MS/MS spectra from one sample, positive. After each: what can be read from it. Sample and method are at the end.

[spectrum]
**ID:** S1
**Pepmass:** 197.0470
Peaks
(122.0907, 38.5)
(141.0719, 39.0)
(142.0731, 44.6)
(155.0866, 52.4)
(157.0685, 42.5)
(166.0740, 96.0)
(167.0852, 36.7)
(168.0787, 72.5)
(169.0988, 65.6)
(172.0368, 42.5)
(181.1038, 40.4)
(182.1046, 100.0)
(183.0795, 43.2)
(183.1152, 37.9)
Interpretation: Not annotated. RT = 304 s

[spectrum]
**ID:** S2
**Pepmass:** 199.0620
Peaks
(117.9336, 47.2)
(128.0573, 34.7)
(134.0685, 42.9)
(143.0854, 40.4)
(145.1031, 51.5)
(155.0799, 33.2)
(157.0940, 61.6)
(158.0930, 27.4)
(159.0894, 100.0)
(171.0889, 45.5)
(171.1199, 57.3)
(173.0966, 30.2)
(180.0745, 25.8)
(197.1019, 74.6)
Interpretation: No confident match or formula. RT = 304 s

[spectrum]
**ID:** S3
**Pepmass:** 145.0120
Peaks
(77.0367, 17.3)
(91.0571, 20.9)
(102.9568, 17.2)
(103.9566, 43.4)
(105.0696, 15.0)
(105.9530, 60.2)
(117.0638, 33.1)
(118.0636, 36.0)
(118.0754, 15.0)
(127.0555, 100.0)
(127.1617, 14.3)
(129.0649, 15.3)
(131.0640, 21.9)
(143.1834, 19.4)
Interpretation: No annotation. RT = 304 s

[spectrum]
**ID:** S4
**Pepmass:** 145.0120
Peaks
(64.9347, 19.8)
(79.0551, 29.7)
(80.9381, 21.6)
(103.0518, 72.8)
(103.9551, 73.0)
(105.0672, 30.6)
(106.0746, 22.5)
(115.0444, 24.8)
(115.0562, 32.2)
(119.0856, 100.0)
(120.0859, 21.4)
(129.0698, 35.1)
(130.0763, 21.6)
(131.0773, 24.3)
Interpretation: Unknown. RT = 304 s

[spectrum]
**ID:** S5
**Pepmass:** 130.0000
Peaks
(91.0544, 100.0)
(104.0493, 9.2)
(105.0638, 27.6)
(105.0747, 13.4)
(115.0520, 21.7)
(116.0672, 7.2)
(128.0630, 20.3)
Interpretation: No confident match or formula. RT = 304 s

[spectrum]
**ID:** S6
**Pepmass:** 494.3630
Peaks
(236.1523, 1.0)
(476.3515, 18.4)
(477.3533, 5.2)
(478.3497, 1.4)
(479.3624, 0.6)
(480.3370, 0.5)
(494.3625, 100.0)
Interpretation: Tentative formulas, best first: C32H48NO3+ 0.91. Top candidate: [M+H]+ of C32H47NO3. Mass differences fit H2O to 476.3515. RT = 306 s

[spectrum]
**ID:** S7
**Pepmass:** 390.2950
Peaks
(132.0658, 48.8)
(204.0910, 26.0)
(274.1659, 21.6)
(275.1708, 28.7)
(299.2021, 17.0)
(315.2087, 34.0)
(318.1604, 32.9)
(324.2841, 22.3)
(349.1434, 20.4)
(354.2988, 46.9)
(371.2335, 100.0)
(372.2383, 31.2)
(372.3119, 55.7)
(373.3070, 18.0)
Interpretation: Low-mass fragments fit 132.0658 C5H10NO3+. RT = 310 s

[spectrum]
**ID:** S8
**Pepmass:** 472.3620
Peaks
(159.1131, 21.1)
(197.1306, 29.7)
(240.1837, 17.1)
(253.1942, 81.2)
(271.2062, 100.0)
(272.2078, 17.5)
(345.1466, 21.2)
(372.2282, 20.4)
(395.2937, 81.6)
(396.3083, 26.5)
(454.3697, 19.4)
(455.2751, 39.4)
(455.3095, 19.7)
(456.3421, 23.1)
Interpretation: Low-mass fragments fit 159.1131 C7H15N2O2+. RT = 313 s

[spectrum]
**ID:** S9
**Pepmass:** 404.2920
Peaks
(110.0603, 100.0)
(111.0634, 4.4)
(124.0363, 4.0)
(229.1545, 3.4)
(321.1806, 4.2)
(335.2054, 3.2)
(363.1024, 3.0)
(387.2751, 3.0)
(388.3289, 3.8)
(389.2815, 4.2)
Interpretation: Tentative composition C23H38N3O3+. (p = 0.64). RT = 316 s.
Annotated peaks: m/z 110.0603 C6H8NO+

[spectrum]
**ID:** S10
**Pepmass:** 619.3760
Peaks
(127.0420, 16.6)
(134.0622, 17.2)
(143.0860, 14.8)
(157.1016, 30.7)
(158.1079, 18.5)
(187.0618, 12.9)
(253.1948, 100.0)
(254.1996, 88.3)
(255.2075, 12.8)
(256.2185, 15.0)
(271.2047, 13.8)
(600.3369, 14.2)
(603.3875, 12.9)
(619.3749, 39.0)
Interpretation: Low-mass fragments fit 157.1016 C12H13+, 143.0860 C11H11+. RT = 318 s

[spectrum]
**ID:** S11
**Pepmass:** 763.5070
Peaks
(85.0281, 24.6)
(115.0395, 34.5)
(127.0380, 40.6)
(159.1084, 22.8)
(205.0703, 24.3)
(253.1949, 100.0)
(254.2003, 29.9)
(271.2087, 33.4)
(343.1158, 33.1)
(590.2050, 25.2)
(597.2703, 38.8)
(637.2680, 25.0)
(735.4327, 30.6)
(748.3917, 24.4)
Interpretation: Low-mass fragments fit 115.0395 C5H7O3+, 85.0281 C4H5O2+. RT = 321 s

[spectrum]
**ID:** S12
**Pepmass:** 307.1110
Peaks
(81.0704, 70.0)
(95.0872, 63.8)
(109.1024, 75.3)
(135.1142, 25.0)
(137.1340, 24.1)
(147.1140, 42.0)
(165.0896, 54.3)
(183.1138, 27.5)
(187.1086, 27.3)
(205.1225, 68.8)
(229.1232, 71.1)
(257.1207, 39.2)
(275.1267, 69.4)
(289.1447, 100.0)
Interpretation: Low-mass fragments fit 81.0704 C6H9+. RT = 322 s

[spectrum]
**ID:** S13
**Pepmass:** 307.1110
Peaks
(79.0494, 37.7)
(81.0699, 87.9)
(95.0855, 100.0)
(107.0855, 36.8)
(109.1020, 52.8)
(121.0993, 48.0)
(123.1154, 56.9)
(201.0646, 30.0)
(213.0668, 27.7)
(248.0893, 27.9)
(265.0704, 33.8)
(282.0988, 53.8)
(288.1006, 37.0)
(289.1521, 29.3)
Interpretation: Low-mass fragments fit 109.1020 C8H13+, 107.0855 C8H11+, 95.0855 C7H11+, 81.0699 C6H9+. RT = 323 s

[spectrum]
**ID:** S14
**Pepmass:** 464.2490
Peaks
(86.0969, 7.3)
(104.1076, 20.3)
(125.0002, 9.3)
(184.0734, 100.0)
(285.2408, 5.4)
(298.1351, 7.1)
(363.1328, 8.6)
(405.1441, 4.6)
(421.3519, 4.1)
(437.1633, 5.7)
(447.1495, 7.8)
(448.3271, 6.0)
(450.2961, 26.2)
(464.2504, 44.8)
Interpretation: Low-mass fragments fit 104.1076 C5H14NO+, 86.0969 C5H12N+. Possible markers: 104.1076 (choline). RT = 324 s

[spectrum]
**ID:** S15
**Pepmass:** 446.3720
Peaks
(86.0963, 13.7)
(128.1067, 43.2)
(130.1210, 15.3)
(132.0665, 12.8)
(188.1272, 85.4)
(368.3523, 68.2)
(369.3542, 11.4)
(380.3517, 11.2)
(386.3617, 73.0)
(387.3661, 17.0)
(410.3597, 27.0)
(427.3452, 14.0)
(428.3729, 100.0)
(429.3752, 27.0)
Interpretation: Low-mass fragments fit 132.0665 C5H10NO3+, 86.0963 C5H12N+. RT = 330 s

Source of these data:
Organism: Lecanicillium psalliotae
Instrument: Xevo TQ MS
Study design: Pure cultures of the hyperparasitic fungus Lecanicillium psalliotae were grown on different solid substrates (oats, brown rice, white rice, coffee) to compare their metabolite profiles. Runs include blanks and a pooled QC.
Sample metadata: medium: oats; strain: H35
Data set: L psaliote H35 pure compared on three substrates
